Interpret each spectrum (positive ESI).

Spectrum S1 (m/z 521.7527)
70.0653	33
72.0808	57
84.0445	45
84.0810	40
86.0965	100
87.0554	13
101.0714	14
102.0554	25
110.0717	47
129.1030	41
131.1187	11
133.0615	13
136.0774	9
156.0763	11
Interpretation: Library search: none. Formula: undetermined. Low-mass fragments fit 156.0763 C6H10N3O2+, 110.0717 C5H8N3+, 102.0554 C4H8NO2+, 101.0714 C4H9N2O+, 87.0554 C3H7N2O+, 86.0965 C5H12N+, 84.0810 C5H10N+, 84.0445 C4H6NO+, 72.0808 C4H10N+, 70.0653 C4H8N+. The spectrum may be mixed. Elutes at 5.4 min. CE 32.

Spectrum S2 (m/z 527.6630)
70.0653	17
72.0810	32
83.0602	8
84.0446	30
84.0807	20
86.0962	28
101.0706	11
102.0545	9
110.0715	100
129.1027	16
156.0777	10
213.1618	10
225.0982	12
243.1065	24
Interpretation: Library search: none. Formula: undetermined. Low-mass fragments fit 129.1027 C6H13N2O+, 110.0715 C5H8N3+, 102.0545 C4H8NO2+, 101.0706 C4H9N2O+, 86.0962 C5H12N+, 84.0807 C5H10N+, 84.0446 C4H6NO+, 83.0602 C4H7N2+, 72.0810 C4H10N+, 70.0653 C4H8N+. Elutes at 5.4 min. CE 32.

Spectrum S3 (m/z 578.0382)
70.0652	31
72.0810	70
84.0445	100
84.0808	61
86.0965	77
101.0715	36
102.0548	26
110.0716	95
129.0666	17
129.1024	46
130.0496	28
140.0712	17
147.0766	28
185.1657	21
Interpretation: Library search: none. Formula: undetermined. Low-mass fragments fit 147.0766 C5H11N2O3+, 140.0712 C7H10NO2+, 130.0496 C5H8NO3+, 129.1024 C6H13N2O+, 110.0716 C5H8N3+, 102.0548 C4H8NO2+, 101.0715 C4H9N2O+, 86.0965 C5H12N+, 84.0808 C5H10N+, 84.0445 C4H6NO+, 72.0810 C4H10N+, 70.0652 C4H8N+. The spectrum may be mixed. Elutes at 5.4 min. CE 32.

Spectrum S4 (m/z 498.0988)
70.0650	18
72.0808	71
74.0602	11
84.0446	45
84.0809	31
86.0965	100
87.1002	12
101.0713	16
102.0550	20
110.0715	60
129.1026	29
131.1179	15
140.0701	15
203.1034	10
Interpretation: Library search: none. Formula: undetermined. Low-mass fragments fit 131.1179 C6H15N2O+, 129.1026 C6H13N2O+, 110.0715 C5H8N3+, 102.0550 C4H8NO2+, 101.0713 C4H9N2O+, 86.0965 C5H12N+, 84.0809 C5H10N+, 84.0446 C4H6NO+, 74.0602 C3H8NO+, 72.0808 C4H10N+, 70.0650 C4H8N+. Elutes at 5.3 min. CE 32.

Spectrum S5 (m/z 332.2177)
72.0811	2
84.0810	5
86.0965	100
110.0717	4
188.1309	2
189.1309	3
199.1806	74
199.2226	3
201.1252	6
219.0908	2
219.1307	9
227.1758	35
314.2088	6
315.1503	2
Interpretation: Likely formula C15H29N3O5 ([M+H]+, ion C15H30N3O5+). Likely class: Polypeptides. Confidence 0.96. Elutes at 5.3 min. CE 32.
Chance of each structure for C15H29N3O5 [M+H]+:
Ile-Ile-Ser, CCC(C)C(N)C(=O)NC(C(=O)NC(CO)C(=O)O)C(C)CC, p=9%
Ile-Leu-Ser, CCC(C)C(N)C(=O)NC(CC(C)C)C(=O)NC(CO)C(=O)O, p=8%
Leu-Ile-Ser, CCC(C)C(NC(=O)C(N)CC(C)C)C(=O)NC(CO)C(=O)O, p=7%
Leu-Leu-Ser, CC(C)CC(N)C(=O)NC(CC(C)C)C(=O)NC(CO)C(=O)O, p=5%
none of these, p=71%
Annotated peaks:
m/z 84.0810 C5H10N+
m/z 86.0965 C5H12N+
m/z 199.1806 C11H23N2O+
m/z 227.1758 C12H23N2O2+
m/z 314.2088 C15H28N3O4+ loss of H2O

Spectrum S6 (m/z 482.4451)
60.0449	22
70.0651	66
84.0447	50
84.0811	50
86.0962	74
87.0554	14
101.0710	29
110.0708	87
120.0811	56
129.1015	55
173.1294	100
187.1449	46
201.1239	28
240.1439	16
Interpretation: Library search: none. Formula: undetermined. Low-mass fragments fit 120.0811 C8H10N+, 110.0708 C5H8N3+, 101.0710 C4H9N2O+, 87.0554 C3H7N2O+, 86.0962 C5H12N+, 84.0811 C5H10N+, 84.0447 C4H6NO+, 70.0651 C4H8N+, 60.0449 C2H6NO+. The spectrum may be mixed. Elutes at 5.4 min. CE 32.

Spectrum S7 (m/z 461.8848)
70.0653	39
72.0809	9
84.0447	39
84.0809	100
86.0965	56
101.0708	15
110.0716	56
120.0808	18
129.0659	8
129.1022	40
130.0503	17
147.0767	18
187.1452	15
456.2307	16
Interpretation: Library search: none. Formula: undetermined. Low-mass fragments fit 147.0767 C5H11N2O3+, 130.0503 C5H8NO3+, 129.1022 C6H13N2O+, 129.0659 C5H9N2O2+, 120.0808 C8H10N+, 110.0716 C5H8N3+, 101.0708 C4H9N2O+, 86.0965 C5H12N+, 84.0809 C5H10N+, 84.0447 C4H6NO+, 72.0809 C4H10N+, 70.0653 C4H8N+. The spectrum may be mixed. Elutes at 5.4 min. CE 32.

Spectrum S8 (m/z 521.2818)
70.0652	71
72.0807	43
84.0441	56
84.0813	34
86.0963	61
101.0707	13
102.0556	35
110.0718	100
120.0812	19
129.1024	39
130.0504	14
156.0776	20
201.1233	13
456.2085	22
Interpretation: Tentative composition C22H41N4O10+. Another ion of the same compound would help confirm this. Confidence 0.72. The spectrum may be mixed. Elutes at 5.3 min. CE 32.
Annotated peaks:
m/z 70.0652 C4H8N+
m/z 72.0807 C4H10N+
m/z 84.0441 C4H6NO+
m/z 84.0813 C5H10N+
m/z 86.0963 C5H12N+
m/z 101.0707 C4H9N2O+
m/z 102.0556 C4H8NO2+
m/z 110.0718 C5H8N3+
m/z 120.0812 C8H10N+
m/z 129.1024 C6H13N2O+
m/z 130.0504 C5H8NO3+
m/z 156.0776 C6H10N3O2+
m/z 201.1233 C9H17N2O3+

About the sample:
Source: Homo sapiens
Mass spectrometer: Thermo Q Exactive HF-X Orbitrap
Study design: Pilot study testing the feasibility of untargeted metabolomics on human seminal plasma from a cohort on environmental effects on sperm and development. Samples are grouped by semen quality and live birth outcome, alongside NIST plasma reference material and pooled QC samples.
This injection: birth outcome: Live birth; material: seminal plasma; clinical group: normal semen quality; seminal quality: NSQ
Project: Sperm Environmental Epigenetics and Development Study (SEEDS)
